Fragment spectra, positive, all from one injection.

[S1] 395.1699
93.0703|22.3 C7H9+,107.0857|22.7 C8H11+,133.1008|22.8 C10H13+,135.0807|22.5 C9H11O+,157.1012|24.5 C12H13+,161.0965|28.6 C11H13O+,171.1166|25.8 C13H15+,173.0964|26.2 C12H13O+,183.1163|22.9 C14H15+,187.1121|22.9 C13H15O+,197.1316|22.1,199.1119|30.4 C14H15O+,201.0908|22.6 C13H13O2+,211.1124|23.1 C15H15O+,213.1268|29.2 C15H17O+,217.1218|22.3 C14H17O2+,225.1272|25.2 C16H17O+,229.1217|24.5,239.1427|22.0 C17H19O+,243.1371|32.2,253.1231|25.3 C17H17O2+,257.1533|27.7 C17H21O2+,267.1381|24.3 C18H19O2+,271.1333|29.9 C17H19O3+,285.1487|41.9 C18H21O3+,295.1331|23.9 C19H19O3+,313.1436|57.5 C19H21O4+ loss of CH6O4,317.1393|23.0 C18H21O5+ loss of C2H6O3,331.1543|59.5 C19H23O5+ loss of CH2O2 + H2O,341.1379|27.4 C20H21O5+ loss of 3 H2O,349.1658|35.3 C19H25O6+ loss of CH2O2,359.1485|63.6 C20H23O6+ loss of 2 H2O,360.1474|28.9,377.1581|71.6,378.1592|30.2,395.1688|100.0 precursor
-> Likely formula C20H26O8 ([M+H]+, ion C20H27O8+). Estimated probability 0.96. Eluted at 5.3 min.

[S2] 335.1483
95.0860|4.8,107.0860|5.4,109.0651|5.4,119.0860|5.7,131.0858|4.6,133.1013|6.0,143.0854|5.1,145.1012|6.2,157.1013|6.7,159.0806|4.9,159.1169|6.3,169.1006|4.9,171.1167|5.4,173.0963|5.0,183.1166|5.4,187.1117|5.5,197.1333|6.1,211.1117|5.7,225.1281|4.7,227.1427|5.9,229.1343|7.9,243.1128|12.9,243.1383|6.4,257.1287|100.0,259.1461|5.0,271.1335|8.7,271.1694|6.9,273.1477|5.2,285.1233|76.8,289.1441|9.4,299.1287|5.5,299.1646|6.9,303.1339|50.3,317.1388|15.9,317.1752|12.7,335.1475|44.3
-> Likely formula C18H22O6 ([M+H]+, ion C18H23O6+). Much of the strong signal is not assigned to this ion. Eluted at 5.9 min.

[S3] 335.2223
80.0549|12.4,89.0602|100.0,102.0682|13.8,105.0703|10.6 C8H9+,119.0854|10.9 C9H11+,133.0860|67.1,133.1010|11.3 C10H13+,135.0802|11.4 C9H11O+,143.0855|11.9 C11H11+,145.1010|12.8 C11H13+,157.1009|15.9 C12H13+,159.1165|12.8 C12H15+,161.0956|10.8 C11H13O+,169.1007|10.7 C13H13+,171.1164|10.6 C13H15+,173.0961|11.8 C12H13O+,177.1124|19.6,183.1167|11.4 C14H15+,185.0958|11.0,185.1322|11.0 C14H17+,187.1113|14.5 C13H15O+,211.1117|13.8,213.1274|10.6,215.1064|13.8,225.1274|13.3,229.1219|19.8,243.1375|19.3,253.1224|12.6,257.1140|12.6,271.0974|12.4,271.1335|28.9,289.1454|20.3,299.1296|18.2,317.1031|15.6,317.1427|38.4,318.1342|10.4
-> Likely formula C20H30O4 ([M+H]+, ion C20H31O4+). Estimated probability 0.75. Eluted at 4.4 min.

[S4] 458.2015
83.0499|20.2 C5H7O+,109.0650|26.6 C7H9O+,121.0651|19.7 C8H9O+,135.0807|22.0 C9H11O+,157.1008|20.5 C12H13+,161.0963|20.2 C11H13O+,171.1172|20.7 C13H15+,173.0957|19.8 C12H13O+,187.1116|23.4 C13H15O+,203.1067|23.2 C13H15O2+,229.1225|19.6 C15H17O2+,231.1010|21.7 C14H15O3+,271.1329|23.0,285.1483|26.4 C18H21O3+,299.1282|25.9 C18H19O4+,313.1436|47.0 C19H21O4+,317.1389|33.1 C18H21O5+,331.1169|23.1,331.1541|43.6 C19H23O5+,341.1382|50.8 C20H21O5+,341.1754|26.6,345.1330|30.8 C19H21O6+,349.1651|23.1 C19H25O6+,359.1489|89.8 C20H23O6+ loss of CH9NO4,363.1441|32.8 C19H23O7+ loss of C2H9NO3,377.1150|24.3,377.1610|75.4 C20H25O7+ loss of CH7NO3,381.1573|19.4,387.1411|63.9,387.1879|25.4,395.1228|22.8,395.1749|36.5,405.1543|98.0 C21H25O8+ loss of 2 H2O + NH3,423.1217|24.7,423.1675|100.0,441.1821|21.1
-> Likely formula C21H28O10 ([M+NH4]+, ion C21H32NO10+). Estimated probability 0.95. Eluted at 4.9 min.

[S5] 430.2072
89.0603|31.5 C4H9O2+,93.0704|19.5 C7H9+,95.0494|16.9 C6H7O+,107.0860|20.0 C8H11+,109.0651|19.2 C7H9O+,119.0859|14.3 C9H11+,121.0650|15.3 C8H9O+,133.1012|15.7 C10H13+,145.1010|15.3 C11H13+,160.0789|28.4,165.0913|15.2 C10H13O2+,254.0660|18.5 C11H12NO6+,271.1330|14.3 C17H19O3+,285.1484|19.4 C18H21O3+,285.1850|21.8 C19H25O2+,289.1425|14.3,303.1592|22.1 C18H23O4+,312.1065|18.2,313.1433|21.2 C19H21O4+,313.1799|15.4,317.1381|19.5 C18H21O5+,331.1538|29.1 C19H23O5+ loss of CH9NO4,331.1904|29.6,335.1483|17.3,349.1642|48.1 C19H25O6+ loss of CH7NO3,349.2023|16.9,353.1624|15.2,354.1548|100.0 C17H24NO7+ loss of C3H8O2,359.1481|27.4,359.1827|17.4,367.1753|29.0 C19H27O7+ loss of CH5NO2,372.1657|37.9 C17H26NO8+ loss of C3H6O,377.1565|48.0,377.2026|29.0,395.1687|62.0,413.1828|18.0
-> Ion formula C20H32NO9+; adduct and structure open. This scan alone may not settle the call. Estimated probability 0.98. Eluted at 6.0 min.

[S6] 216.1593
79.0550|4.2 C6H7+,81.0705|13.4 C6H9+,82.0655|4.6,83.0860|4.7 C6H11+,93.0704|8.7 C7H9+,95.0860|8.9 C7H11+,97.0652|4.3 C6H9O+,99.0446|7.3 C5H7O2+,100.0761|32.0,105.0699|4.4 C8H9+,107.0858|13.5 C8H11+,109.1015|5.0 C8H13+,119.0857|5.9 C9H11+ loss of C2H11NO3,121.1014|42.2 C9H13+ loss of C2H9NO3,123.0806|17.1 C8H11O+ loss of C3H11NO2,125.0965|6.0 C8H13O+ loss of C3H9NO2,134.1046|4.8,135.0805|6.4 C9H11O+ loss of C2H11NO2,135.1168|12.7 C10H15+ loss of CH7NO3,138.1279|4.8,139.1119|8.0 C9H15O+ loss of C2H7NO2,144.0116|4.7,145.1014|6.4 C11H13+ loss of H9NO3,152.1153|4.6,153.0915|10.2 C9H13O2+ loss of C2H9NO,156.1387|12.5 C9H18NO+ loss of C2H4O2,163.1118|41.2 C11H15O+ loss of 2 H2O + NH3,168.0479|18.3,170.1543|14.8 C10H20NO+ loss of CH2O2,181.1224|100.0 C11H17O2+ loss of H2O + NH3,198.0550|9.2,198.0915|4.7,198.1490|51.0 C11H20NO2+ loss of H2O,199.0964|4.4,199.1328|13.3 C11H19O3+ loss of NH3,216.1555|9.8
-> Ion formula C11H22NO3+; adduct and structure open. This scan alone may not settle the call. Estimated probability 0.98. Eluted at 5.5 min.

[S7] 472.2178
83.0498|21.5 C5H7O+,95.0496|21.5 C6H7O+,95.0860|24.1 C7H11+,105.0703|20.0 C8H9+,107.0858|19.6 C8H11+,109.0653|22.2 C7H9O+,119.0857|19.3 C9H11+,121.1014|21.8 C9H13+,123.0808|19.9 C8H11O+,171.1174|19.2 C13H15+,173.0967|19.4 C12H13O+,177.0913|18.7 C11H13O2+,225.1279|21.5 C16H17O+,229.1436|19.7 C12H21O4+,285.1488|20.9,299.1273|20.1,299.1646|20.7 C19H23O3+,309.1482|19.1 C20H21O3+,327.1593|32.3 C20H23O4+,331.1540|21.6 C19H23O5+,345.1335|20.2 C19H21O6+,345.1700|37.9 C20H25O5+,355.1541|38.9 C21H23O5+,355.1907|20.0,359.1497|23.2 C20H23O6+,373.1643|59.5 C21H25O6+ loss of CH9NO4,373.2021|19.0,377.1591|24.9 C20H25O7+ loss of C2H9NO3,391.1760|70.8 C21H27O7+ loss of CH7NO3,395.1700|20.1 C20H27O8+ loss of C2H7NO2,401.1529|45.8,401.1978|23.9,409.1861|20.5 C21H29O8+ loss of CH5NO2,419.1700|87.7 C22H27O8+ loss of 2 H2O + NH3,437.1831|100.0,455.1907|18.6 C22H31O10+ loss of NH3
-> Likely formula C22H30O10 ([M+NH4]+, ion C22H34NO10+). Estimated probability 0.91. Eluted at 5.7 min.

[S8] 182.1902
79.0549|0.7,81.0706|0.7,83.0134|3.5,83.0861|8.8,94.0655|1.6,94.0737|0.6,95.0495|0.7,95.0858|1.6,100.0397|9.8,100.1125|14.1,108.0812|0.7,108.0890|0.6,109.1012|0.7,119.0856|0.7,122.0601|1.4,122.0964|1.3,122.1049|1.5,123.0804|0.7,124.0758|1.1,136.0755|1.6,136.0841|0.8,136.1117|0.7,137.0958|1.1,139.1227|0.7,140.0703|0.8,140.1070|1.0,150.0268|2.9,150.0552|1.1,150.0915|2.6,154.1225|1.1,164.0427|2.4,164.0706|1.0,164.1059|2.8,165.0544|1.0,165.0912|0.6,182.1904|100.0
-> Ion formula C12H24N+; adduct and structure open. Eluted at 4.7 min.

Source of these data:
Source given for the study: environmental samples
Instrument: Q Exactive
Study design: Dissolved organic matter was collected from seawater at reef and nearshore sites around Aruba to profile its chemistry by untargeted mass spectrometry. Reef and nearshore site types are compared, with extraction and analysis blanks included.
Material: seawater dissolved organic matter
Setting: reef
Depth (m): 10
Method: C18 reverse phase, Q Exactive
Extract: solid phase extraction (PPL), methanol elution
Dataset: DOM samples from Aruba 2019
Repository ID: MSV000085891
